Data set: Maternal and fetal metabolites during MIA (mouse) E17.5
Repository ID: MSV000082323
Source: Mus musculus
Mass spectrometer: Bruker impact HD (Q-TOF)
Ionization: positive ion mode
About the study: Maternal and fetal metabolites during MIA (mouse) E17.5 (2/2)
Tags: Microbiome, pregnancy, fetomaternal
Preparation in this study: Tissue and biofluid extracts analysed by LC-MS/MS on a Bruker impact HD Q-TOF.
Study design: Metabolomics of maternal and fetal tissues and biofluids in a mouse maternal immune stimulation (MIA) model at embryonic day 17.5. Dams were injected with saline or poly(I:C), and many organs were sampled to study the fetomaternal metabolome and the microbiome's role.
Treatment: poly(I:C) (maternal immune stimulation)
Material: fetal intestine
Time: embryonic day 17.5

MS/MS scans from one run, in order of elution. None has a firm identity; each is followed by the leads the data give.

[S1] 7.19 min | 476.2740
145.9938,"0.04"
195.0012,"0.03"
210.9702,"0.03"
228.9781,"0.04"
313.2734,"0.14" <C19H37O3+>
314.2781,"0.04"
415.2168,"0.05"
433.2315,"0.55" <C19H39NaO7P+>
434.2382,"0.10"
435.2407,"0.05"
449.2025,"0.08"
450.1967,"0.04"
451.7554,"0.04"
467.2067,"0.04"
473.2694,"0.19"
473.7731,"0.09"
474.2751,"0.07"
476.2758,"1.00" <C21H44NNaO7P+ precursor>
Likely the lipid LPE 16:0 (C21H44NO7P, [M+Na]+).

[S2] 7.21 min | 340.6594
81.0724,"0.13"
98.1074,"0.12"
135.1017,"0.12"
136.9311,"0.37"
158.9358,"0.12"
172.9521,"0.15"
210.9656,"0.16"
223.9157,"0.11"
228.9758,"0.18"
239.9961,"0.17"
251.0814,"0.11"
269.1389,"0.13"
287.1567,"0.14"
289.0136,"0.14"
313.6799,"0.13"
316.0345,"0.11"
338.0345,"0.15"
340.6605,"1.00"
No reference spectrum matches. No confident formula. By mass alone: 135.1017 C6H15O3+.

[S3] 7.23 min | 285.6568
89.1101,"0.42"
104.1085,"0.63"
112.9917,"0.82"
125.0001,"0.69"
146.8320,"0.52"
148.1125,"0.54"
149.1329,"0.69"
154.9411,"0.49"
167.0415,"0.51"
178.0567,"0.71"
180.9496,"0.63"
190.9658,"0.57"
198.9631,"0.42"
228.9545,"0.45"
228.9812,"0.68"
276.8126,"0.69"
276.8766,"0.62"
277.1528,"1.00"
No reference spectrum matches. No confident formula.

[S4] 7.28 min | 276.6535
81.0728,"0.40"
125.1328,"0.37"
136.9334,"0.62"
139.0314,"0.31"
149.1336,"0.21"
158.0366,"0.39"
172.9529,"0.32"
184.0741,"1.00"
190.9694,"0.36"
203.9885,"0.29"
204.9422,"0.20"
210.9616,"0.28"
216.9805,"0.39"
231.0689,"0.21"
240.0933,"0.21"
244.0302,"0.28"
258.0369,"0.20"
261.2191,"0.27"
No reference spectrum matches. No confident formula.

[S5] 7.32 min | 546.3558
86.0961,"0.06" <C5H12N+>
104.1072,"0.17" <C5H14NO+>
105.1090,"0.02"
124.9983,"0.04"
146.9814,"0.08"
166.0612,"0.03"
184.0738,"0.64" <C5H15NO4P+>
185.0743,"0.08"
186.0763,"0.02"
339.2914,"0.10" <C21H39O3+>
340.3036,"0.03"
363.2762,"0.02"
485.2617,"0.09"
486.2728,"0.05"
526.5157,"0.03"
528.3448,"0.05" <C28H51NO6P+>
544.3375,"0.38"
546.3576,"1.00" <C28H53NO7P+ precursor>
C28H53NO7P+; most likely C28H52NO7P as [M+H]+. No structure assigned. Likely class: Glycerophospholipids.

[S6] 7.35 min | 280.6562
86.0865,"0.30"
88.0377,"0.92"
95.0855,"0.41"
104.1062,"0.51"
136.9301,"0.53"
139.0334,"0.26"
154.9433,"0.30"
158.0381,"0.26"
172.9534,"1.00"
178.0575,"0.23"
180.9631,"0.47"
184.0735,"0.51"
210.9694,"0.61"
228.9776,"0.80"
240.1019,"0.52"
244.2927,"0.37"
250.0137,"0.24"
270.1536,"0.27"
Reads as inorganic or metal-containing ion. A better scan would help confirm this.

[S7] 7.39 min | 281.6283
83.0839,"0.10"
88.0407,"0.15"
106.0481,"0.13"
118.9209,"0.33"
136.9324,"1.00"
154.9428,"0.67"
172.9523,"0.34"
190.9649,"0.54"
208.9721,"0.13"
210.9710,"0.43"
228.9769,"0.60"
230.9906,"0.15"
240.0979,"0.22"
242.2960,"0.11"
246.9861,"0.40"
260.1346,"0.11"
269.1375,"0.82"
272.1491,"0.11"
Reads as inorganic or metal-containing ion. A better scan would help confirm this.

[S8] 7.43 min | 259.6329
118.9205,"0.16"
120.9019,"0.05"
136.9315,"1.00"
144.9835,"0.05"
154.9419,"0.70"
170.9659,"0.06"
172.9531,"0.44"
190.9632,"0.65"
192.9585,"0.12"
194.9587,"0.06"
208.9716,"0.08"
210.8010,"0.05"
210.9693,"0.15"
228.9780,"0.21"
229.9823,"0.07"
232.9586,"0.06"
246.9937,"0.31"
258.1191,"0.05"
Reads as inorganic or metal-containing ion.
